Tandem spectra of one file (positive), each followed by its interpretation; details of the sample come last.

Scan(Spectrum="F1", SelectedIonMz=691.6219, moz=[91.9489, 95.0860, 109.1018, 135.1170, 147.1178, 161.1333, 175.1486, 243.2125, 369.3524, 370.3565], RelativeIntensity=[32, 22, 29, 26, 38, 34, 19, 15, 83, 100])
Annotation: Composition C47H80NO2+; not identified further. The selected precursor is its M+1 isotope peak. Estimated probability 0.97. Elutes at 1305 s. Collision energy 27.5.

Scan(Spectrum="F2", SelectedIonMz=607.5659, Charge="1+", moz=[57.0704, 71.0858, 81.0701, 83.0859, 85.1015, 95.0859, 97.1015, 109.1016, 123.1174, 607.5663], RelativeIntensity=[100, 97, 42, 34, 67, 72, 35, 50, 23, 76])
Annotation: Likely formula C39H76O5 ([M+H-H2O]+, ion C39H75O4+). Likely class: Glycerolipids. Estimated probability 0.87. Elutes at 1306 s. Collision energy 27.5.
Peak assignments: 607.5663 C39H75O4+ (precursor); 123.1174 C9H15+; 109.1016 C8H13+; 97.1015 C7H13+; 95.0859 C7H11+; 85.1015 C6H13+; 83.0859 C6H11+; 81.0701 C6H9+; 71.0858 C5H11+; 57.0704 C4H9+

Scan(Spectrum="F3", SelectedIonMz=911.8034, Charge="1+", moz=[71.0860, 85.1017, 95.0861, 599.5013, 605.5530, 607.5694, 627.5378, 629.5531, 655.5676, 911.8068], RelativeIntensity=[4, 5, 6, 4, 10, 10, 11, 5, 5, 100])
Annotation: Likely formula C57H108O6 ([M+Na]+, ion C57H108NaO6+). Estimated probability 0.79. Elutes at 1305 s. Collision energy 27.5.
Peak assignments: 911.8068 C57H108NaO6+ (precursor); 655.5676 C41H76NaO4+; 627.5378 C39H72NaO4+; 599.5013 C37H68NaO4+; 95.0861 C7H11+; 85.1017 C6H13+; 71.0860 C5H11+

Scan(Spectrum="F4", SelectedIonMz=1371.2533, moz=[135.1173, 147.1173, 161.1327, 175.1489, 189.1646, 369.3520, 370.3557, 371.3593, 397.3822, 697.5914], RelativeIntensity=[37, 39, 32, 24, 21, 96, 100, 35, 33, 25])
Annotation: Composition C94H164NO4+; not identified further. Another ion of the same compound would help confirm this. Estimated probability 0.97. Elutes at 1305 s. Collision energy 27.5.
Peak assignments: 397.3822 C29H49+; 369.3520 C27H45+; 189.1646 C14H21+; 175.1489 C13H19+; 161.1327 C12H17+; 147.1173 C11H15+; 135.1173 C10H15+

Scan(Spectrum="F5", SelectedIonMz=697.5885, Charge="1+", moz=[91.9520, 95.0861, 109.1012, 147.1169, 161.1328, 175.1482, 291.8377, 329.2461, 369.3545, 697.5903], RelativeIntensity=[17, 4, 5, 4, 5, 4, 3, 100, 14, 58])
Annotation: Likely formula C47H78O2 ([M+Na]+, ion C47H78NaO2+). Likely class: Steroids and steroid derivatives. Estimated probability 0.92. Elutes at 1305 s. Collision energy 27.5.
Peak assignments: 697.5903 C47H78NaO2+ (precursor); 369.3545 C27H45+; 161.1328 C12H17+; 147.1169 C11H15+; 109.1012 C8H13+; 95.0861 C7H11+

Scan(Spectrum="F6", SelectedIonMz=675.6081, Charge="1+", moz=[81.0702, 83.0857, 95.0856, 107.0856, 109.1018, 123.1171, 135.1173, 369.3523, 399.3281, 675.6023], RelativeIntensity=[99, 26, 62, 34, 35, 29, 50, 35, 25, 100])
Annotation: Probably CE 20:3, C47H78O2, as [M+H]+. Another ion of the same compound would help confirm this. Estimated probability 0.77. Elutes at 1306 s. Collision energy 27.5.
Peak assignments: 675.6023 C47H79O2+ (precursor); 399.3281 C27H43O2+; 369.3523 C27H45+; 135.1173 C10H15+; 123.1171 C9H15+; 109.1018 C8H13+; 107.0856 C8H11+; 95.0856 C7H11+; 83.0857 C6H11+; 81.0702 C6H9+

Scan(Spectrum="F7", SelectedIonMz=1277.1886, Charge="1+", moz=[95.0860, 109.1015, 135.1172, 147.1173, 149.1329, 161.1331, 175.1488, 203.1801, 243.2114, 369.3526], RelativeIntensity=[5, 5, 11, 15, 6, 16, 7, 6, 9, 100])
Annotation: By mass alone: 161.1331 C12H17+, 147.1173 C11H15+, 95.0860 C7H11+. Elutes at 1305 s. Collision energy 27.5.

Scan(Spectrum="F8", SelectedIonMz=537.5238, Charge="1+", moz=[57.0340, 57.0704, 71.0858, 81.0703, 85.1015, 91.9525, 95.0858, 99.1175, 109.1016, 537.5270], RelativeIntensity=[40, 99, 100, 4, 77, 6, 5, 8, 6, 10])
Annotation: Tentative composition C35H69O3+. Estimated probability 0.60. Elutes at 1306 s. Collision energy 27.5.
Peak assignments: 537.5270 C35H69O3+ (precursor); 109.1016 C8H13+; 99.1175 C7H15+; 95.0858 C7H11+; 85.1015 C6H13+; 81.0703 C6H9+; 71.0858 C5H11+; 57.0704 C4H9+; 57.0340 C3H5O+

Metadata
Sample origin: Mus musculus
Instrument: Thermo Q Exactive Orbitrap
Treatment: dimethyl fumarate
Medium: linoleic acid-enriched diet
Material: blood plasma
This injection: sample source: Plasma
Dataset: Diet modulates the protective effects of dimethyl fumarate mediated by the immunometabolic neutrophil receptor HCA2 - Lipidomics
